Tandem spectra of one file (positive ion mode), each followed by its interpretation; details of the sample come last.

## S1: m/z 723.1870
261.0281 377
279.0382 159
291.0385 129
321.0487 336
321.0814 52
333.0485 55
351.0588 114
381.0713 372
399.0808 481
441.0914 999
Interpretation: Neutral losses: C12H20O10 to 399.0808. Formula candidates: C23H39N4O20S+ (score 0.09, explains 92%). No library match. RT 1.9 min.

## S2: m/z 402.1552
70.0658 999 C4H8N+
139.0389 61 C7H7O3+
177.0546 336 C10H9O3+
181.0491 54 C9H9O4+
234.1124 57 C13H16NO3+ (loss of C8H8O4)
345.0968 266 C18H17O7+ (loss of C3H7N)
402.1547 777 C21H24NO7+ precursor
Interpretation: Best ion formula, uncertain: C21H24NO7+. RT 2.0 min.
Structure candidates for C21H23NO7 [M+H]+, most likely first: 11% Oc1cc(C2Oc3c(c(O)cc(O)c3C3CCN3C3CC3)CC2O)cc(O)c1O (in silico) | 89% not listed

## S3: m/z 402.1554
70.0658 999 C4H8N+
139.0386 49 C7H7O3+
177.0544 423 C10H9O3+
234.1123 49 C13H16NO3+ (loss of C8H8O4)
290.9750 22
337.8756 28
345.0971 225 C18H17O7+ (loss of C3H7N)
370.1085 27
402.1546 532 C21H24NO7+ precursor
Interpretation: Best ion formula, uncertain: C21H24NO7+. RT 3.1 min.
Structure candidates for C21H23NO7 [M+H]+, most likely first: 11% Oc1cc(C2Oc3c(c(O)cc(O)c3C3CCN3C3CC3)CC2O)cc(O)c1O (in silico) | 89% not listed

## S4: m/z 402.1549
70.0658 999 C4H8N+
139.0392 61 C7H7O3+
177.0546 371 C10H9O3+
181.0493 37
234.1126 63 C13H16NO3+ (loss of C8H8O4)
345.0969 288 C18H17O7+ (loss of C3H7N)
402.1548 780 C21H24NO7+ precursor
Interpretation: Best ion formula, uncertain: C21H24NO7+. RT 2.0 min.
Structure candidates for C21H23NO7 [M+H]+, most likely first: 11% Oc1cc(C2Oc3c(c(O)cc(O)c3C3CCN3C3CC3)CC2O)cc(O)c1O (in silico) | 89% not listed

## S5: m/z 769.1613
85.0290 175 C4H5O2+
179.0340 151 C9H7O4+
263.0558 287 C13H11O6+
287.0533 232
289.0341 145 C14H9O7+
303.0498 684 C15H11O7+
319.0449 203 C15H11O8+
345.0598 260 C17H13O8+
439.0674 298 C22H15O10+
607.1085 999 C30H23O14+ (loss of C6H10O5)
Interpretation: C36H33O19+; most likely C36H32O19 as [M+H]+. No structure assigned. This scan alone may not settle the call. RT 3.3 min.

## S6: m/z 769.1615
85.0294 165 C4H5O2+
127.0394 245 C6H7O3+
263.0549 229 C13H11O6+
287.0540 265
289.0338 213 C14H9O7+
303.0499 882 C15H11O7+
319.0440 208
345.0591 242
439.0650 250 C22H15O10+
607.1080 999 C30H23O14+ (loss of C6H10O5)
Interpretation: C36H33O19+; most likely C36H32O19 as [M+H]+. No structure assigned. This scan alone may not settle the call. RT 3.3 min.

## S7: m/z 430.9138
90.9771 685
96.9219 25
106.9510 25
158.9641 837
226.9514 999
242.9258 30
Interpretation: Likely inorganic or metal-containing ion. RT 1.8 min.

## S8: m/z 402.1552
70.0658 999 C4H8N+
139.0391 67 C7H7O3+
177.0547 431 C10H9O3+
181.0497 47 C9H9O4+
234.1122 63 C13H16NO3+ (loss of C8H8O4)
345.0969 257 C18H17O7+ (loss of C3H7N)
402.1547 639 C21H24NO7+ precursor
Interpretation: Best ion formula, uncertain: C21H24NO7+. RT 3.1 min.
Structure candidates for C21H23NO7 [M+H]+, most likely first: 11% Oc1cc(C2Oc3c(c(O)cc(O)c3C3CCN3C3CC3)CC2O)cc(O)c1O (in silico) | 89% not listed

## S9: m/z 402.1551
70.0658 999 C4H8N+
139.0392 51 C7H7O3+
177.0546 452 C10H9O3+
181.0496 32
234.1117 64
345.0968 275 C18H17O7+ (loss of C3H7N)
370.1088 33
402.1550 688 C21H24NO7+ precursor
Interpretation: Best ion formula, uncertain: C21H24NO7+. RT 3.1 min.
Structure candidates for C21H23NO7 [M+H]+, most likely first: 11% Oc1cc(C2Oc3c(c(O)cc(O)c3C3CCN3C3CC3)CC2O)cc(O)c1O (in silico) | 89% not listed

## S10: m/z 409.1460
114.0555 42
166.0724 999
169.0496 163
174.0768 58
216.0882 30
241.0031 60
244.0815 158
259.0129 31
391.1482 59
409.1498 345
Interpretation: By mass alone: 169.0496 C8H9O4+, 166.0724 C6H8N5O+. No confident formula. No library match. RT 2.6 min.

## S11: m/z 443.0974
139.0390 999 C7H7O3+
233.0446 159 C12H9O5+
245.0445 97 C13H9O5+ (loss of C9H10O5)
257.0441 257 C14H9O5+ (loss of C8H10O5)
263.0545 99 C13H11O6+ (loss of C9H8O4)
275.0549 551 C14H11O6+ (loss of C8H8O4)
287.0549 555 C15H11O6+ (loss of C7H8O4)
299.0550 279 C16H11O6+ (loss of C6H8O4)
317.0651 218 C16H13O7+ (loss of C6H6O3)
425.0861 336 C22H17O9+ (loss of H2O)
Interpretation: C22H19O10+; most likely C22H18O10 as [M+H]+. No structure assigned. RT 2.7 min.
Structure candidates for C22H18O10 [M+H]+, most likely first: 4% O=C(c1cc(O)c(O)c(O)c1)C1(c2cc(O)cc(O)c2)Oc2cc(O)cc(O)c2CC1O | 3% O=C(O)c1ccc(O)c(O)c1C1Cc2c(O)cc(O)cc2OC1c1cc(O)c(O)c(O)c1 | 3% O=C1C=C2OC(C(=O)c3cc(O)c(O)c(O)c3)(c3cc(O)c(O)c(O)c3)CCC2=C(O)C1 | 90% not listed

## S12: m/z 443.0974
139.0389 999 C7H7O3+
179.0338 94 C9H7O4+
233.0438 179 C12H9O5+
257.0441 244 C14H9O5+ (loss of C8H10O5)
275.0547 577 C14H11O6+ (loss of C8H8O4)
287.0550 551 C15H11O6+ (loss of C7H8O4)
299.0561 309 C16H11O6+ (loss of C6H8O4)
317.0649 135 C16H13O7+ (loss of C6H6O3)
407.0746 115
425.0877 294 C22H17O9+ (loss of H2O)
Interpretation: C22H19O10+; most likely C22H18O10 as [M+H]+. No structure assigned. RT 2.7 min.
Structure candidates for C22H18O10 [M+H]+, most likely first: 4% O=C(c1cc(O)c(O)c(O)c1)C1(c2cc(O)cc(O)c2)Oc2cc(O)cc(O)c2CC1O | 3% O=C(O)c1ccc(O)c(O)c1C1Cc2c(O)cc(O)cc2OC1c1cc(O)c(O)c(O)c1 | 3% O=C1C=C2OC(C(=O)c3cc(O)c(O)c(O)c3)(c3cc(O)c(O)c(O)c3)CCC2=C(O)C1 | 90% not listed

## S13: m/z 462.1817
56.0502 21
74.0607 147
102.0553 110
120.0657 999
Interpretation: By mass alone: 120.0657 C4H10NO3+, 102.0553 C4H8NO2+, 74.0607 C3H8NO+. Formula candidates: C16H32NO14+ (score 0.68, explains 64%); C29H24N3O3+ (score 0.25, explains 64%). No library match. RT 1.9 min.

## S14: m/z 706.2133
70.0658 999 C4H8N+
165.0548 121 C9H9O3+
179.0340 175 C9H7O4+
301.0706 114 C16H13O6+
313.0703 127 C17H13O6+
325.0706 211 C18H13O6+
343.0808 80 C18H15O7+
400.1375 167 C18H24O10+•
481.1139 77 C25H21O10+
706.2130 219 C36H36NO14+ precursor
Interpretation: C36H36NO14+; most likely C36H35NO14 as [M+H]+. No structure assigned. This scan alone may not settle the call. RT 1.9 min.

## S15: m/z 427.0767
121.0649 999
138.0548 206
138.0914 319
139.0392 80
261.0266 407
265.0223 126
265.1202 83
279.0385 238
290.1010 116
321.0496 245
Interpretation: By mass alone: 139.0392 C7H7O3+, 138.0914 C8H12NO+, 138.0548 C7H8NO2+, 121.0649 C8H9O+. No confident formula. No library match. RT 1.9 min.

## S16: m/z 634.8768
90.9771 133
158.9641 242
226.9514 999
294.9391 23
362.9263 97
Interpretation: Likely inorganic or metal-containing ion. RT 1.8 min.

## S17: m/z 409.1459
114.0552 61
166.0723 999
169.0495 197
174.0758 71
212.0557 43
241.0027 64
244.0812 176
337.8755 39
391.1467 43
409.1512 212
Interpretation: Best ion formula, uncertain: C18H26NaO9+. This scan alone may not settle the call. Some main peaks are unassigned, so the spectrum may be mixed. RT 2.8 min.

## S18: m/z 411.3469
57.0707 305 C4H9+
71.0862 243 C5H11+
81.0705 205 C6H9+
83.0861 181 C6H11+
85.1018 213 C6H13+
95.0860 298 C7H11+
97.1017 229 C7H13+
109.1015 245 C8H13+
123.1172 154 C9H15+
411.3465 999 C25H47O4+ precursor
Interpretation: Best ion formula, uncertain: C25H47O4+. RT 1.0 min.

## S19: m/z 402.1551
70.0658 999 C4H8N+
121.0652 24
139.0390 63 C7H7O3+
177.0546 387 C10H9O3+
181.0496 46 C9H9O4+
234.1123 65 C13H16NO3+ (loss of C8H8O4)
345.0968 285 C18H17O7+ (loss of C3H7N)
402.1545 692 C21H24NO7+ precursor
Interpretation: Best ion formula, uncertain: C21H24NO7+. RT 1.9 min.
Structure candidates for C21H23NO7 [M+H]+, most likely first: 11% Oc1cc(C2Oc3c(c(O)cc(O)c3C3CCN3C3CC3)CC2O)cc(O)c1O (in silico) | 89% not listed

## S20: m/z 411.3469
57.0707 302 C4H9+
71.0862 249 C5H11+
81.0705 192 C6H9+
83.0860 225 C6H11+
85.1019 160 C6H13+
95.0860 348 C7H11+
97.1016 182 C7H13+
109.1015 215 C8H13+
111.1172 115 C8H15+
411.3466 999 C25H47O4+ precursor
Interpretation: Best ion formula, uncertain: C25H47O4+. RT 1.0 min.

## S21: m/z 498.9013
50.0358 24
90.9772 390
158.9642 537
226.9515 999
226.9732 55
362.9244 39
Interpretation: Likely salt cluster ion: C7H3O10F6Na6+. RT 1.8 min.

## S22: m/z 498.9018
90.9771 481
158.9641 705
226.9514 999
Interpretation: Likely salt cluster ion: C7H3O10F6Na6+. RT 1.8 min.

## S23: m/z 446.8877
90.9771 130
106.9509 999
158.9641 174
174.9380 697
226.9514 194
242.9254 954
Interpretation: Likely inorganic or metal-containing ion. RT 1.8 min.

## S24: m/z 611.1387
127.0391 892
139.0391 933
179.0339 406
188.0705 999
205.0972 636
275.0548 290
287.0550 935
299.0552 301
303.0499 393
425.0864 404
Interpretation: By mass alone: 139.0391 C7H7O3+, 127.0391 C6H7O3+. No confident formula. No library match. RT 3.3 min.

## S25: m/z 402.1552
70.0658 999 C4H8N+
139.0390 58 C7H7O3+
177.0546 445 C10H9O3+
181.0495 33
234.1124 62 C13H16NO3+ (loss of C8H8O4)
345.0969 270 C18H17O7+ (loss of C3H7N)
402.1546 709 C21H24NO7+ precursor
Interpretation: Best ion formula, uncertain: C21H24NO7+. RT 3.2 min.
Structure candidates for C21H23NO7 [M+H]+, most likely first: 11% Oc1cc(C2Oc3c(c(O)cc(O)c3C3CCN3C3CC3)CC2O)cc(O)c1O (in silico) | 89% not listed

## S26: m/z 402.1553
70.0658 999 C4H8N+
139.0389 50 C7H7O3+
177.0546 424 C10H9O3+
181.0498 31
234.1124 51 C13H16NO3+ (loss of C8H8O4)
345.0969 277 C18H17O7+ (loss of C3H7N)
402.1545 635 C21H24NO7+ precursor
Interpretation: Best ion formula, uncertain: C21H24NO7+. RT 3.1 min.
Structure candidates for C21H23NO7 [M+H]+, most likely first: 11% Oc1cc(C2Oc3c(c(O)cc(O)c3C3CCN3C3CC3)CC2O)cc(O)c1O (in silico) | 89% not listed

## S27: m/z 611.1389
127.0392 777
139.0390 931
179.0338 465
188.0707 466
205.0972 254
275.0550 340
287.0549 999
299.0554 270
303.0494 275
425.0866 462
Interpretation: By mass alone: 139.0390 C7H7O3+, 127.0392 C6H7O3+. No confident formula. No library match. RT 3.3 min.

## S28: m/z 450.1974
73.0290 280 C3H5O2+
85.0290 832 C4H5O2+
97.0289 315 C5H5O2+
115.0393 322 C5H7O3+
121.0650 999 C8H9O+
127.0392 453 C6H7O3+
133.0496 517 C5H9O4+
145.0496 764 C6H9O4+
187.0752 478 C12H11O2+
205.0860 423 C12H13O3+
Interpretation: Tentatively OCC1OC(OCCc2ccc(O)cc2)C(OC2OCC(O)C(O)C2O)C(O)C1O or a related isomer (C19H28O11, [M+NH4]+). Class: Organooxygen compounds. RT 3.2 min.
Structure candidates for C19H28O11 [M+NH4]+, most likely first: 29% OCC1OC(OCCc2ccc(O)cc2)C(OC2OCC(O)C(O)C2O)C(O)C1O | 9% OCCc1ccc(OC2OC(COC3OCC(O)C(O)C3O)C(O)C(O)C2O)cc1 | 8% Oc1ccc(CCOC2OC(COC3OCC(O)C(O)C3O)C(O)C(O)C2O)cc1 | 3% Darendoside A, OCC1OC(OCCc2ccc(O)cc2)C(OC2OCC(O)(CO)C2O)C(O)C1O | 51% not listed

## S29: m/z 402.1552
70.0658 999 C4H8N+
139.0388 43 C7H7O3+
177.0547 430 C10H9O3+
181.0497 30
234.1125 76 C13H16NO3+ (loss of C8H8O4)
345.0969 276 C18H17O7+ (loss of C3H7N)
402.1548 770 C21H24NO7+ precursor
Interpretation: Best ion formula, uncertain: C21H24NO7+. RT 3.2 min.
Structure candidates for C21H23NO7 [M+H]+, most likely first: 11% Oc1cc(C2Oc3c(c(O)cc(O)c3C3CCN3C3CC3)CC2O)cc(O)c1O (in silico) | 89% not listed

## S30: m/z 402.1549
70.0658 999 C4H8N+
139.0386 58 C7H7O3+
177.0547 362 C10H9O3+
181.0494 42 C9H9O4+
234.1124 78 C13H16NO3+ (loss of C8H8O4)
327.0860 26
345.0969 296 C18H17O7+ (loss of C3H7N)
402.1546 777 C21H24NO7+ precursor
Interpretation: Best ion formula, uncertain: C21H24NO7+. RT 2.0 min.
Structure candidates for C21H23NO7 [M+H]+, most likely first: 11% Oc1cc(C2Oc3c(c(O)cc(O)c3C3CCN3C3CC3)CC2O)cc(O)c1O (in silico) | 89% not listed

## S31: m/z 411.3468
57.0706 287 C4H9+
71.0862 247 C5H11+
81.0704 167 C6H9+
83.0862 159 C6H11+
85.1016 164 C6H13+
95.0860 270 C7H11+
97.1016 193 C7H13+
109.1013 241 C8H13+
123.1171 121 C9H15+
411.3464 999 C25H47O4+ precursor
Interpretation: Best ion formula, uncertain: C25H47O4+. RT 1.0 min.

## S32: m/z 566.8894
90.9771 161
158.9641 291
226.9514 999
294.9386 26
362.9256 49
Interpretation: Likely inorganic or metal-containing ion. RT 1.8 min.

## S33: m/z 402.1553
70.0658 999 C4H8N+
139.0387 59 C7H7O3+
177.0547 439 C10H9O3+
181.0498 34
234.1122 59 C13H16NO3+ (loss of C8H8O4)
345.0966 245 C18H17O7+ (loss of C3H7N)
402.1547 579 C21H24NO7+ precursor
Interpretation: Best ion formula, uncertain: C21H24NO7+. RT 3.1 min.
Structure candidates for C21H23NO7 [M+H]+, most likely first: 11% Oc1cc(C2Oc3c(c(O)cc(O)c3C3CCN3C3CC3)CC2O)cc(O)c1O (in silico) | 89% not listed

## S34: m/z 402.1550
70.0658 999 C4H8N+
139.0390 52 C7H7O3+
177.0546 343 C10H9O3+
181.0498 35
234.1124 68 C13H16NO3+ (loss of C8H8O4)
345.0970 280 C18H17O7+ (loss of C3H7N)
402.1546 729 C21H24NO7+ precursor
Interpretation: Best ion formula, uncertain: C21H24NO7+. RT 2.0 min.
Structure candidates for C21H23NO7 [M+H]+, most likely first: 11% Oc1cc(C2Oc3c(c(O)cc(O)c3C3CCN3C3CC3)CC2O)cc(O)c1O (in silico) | 89% not listed

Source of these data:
Organism or sample type: Synsepalum dulcificum
Mass spectrometer: Orbitrap Fusion
Setting: botanical garden, adult live plants
Material: leaf
Dataset: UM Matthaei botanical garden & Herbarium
Keywords: Plant peptides
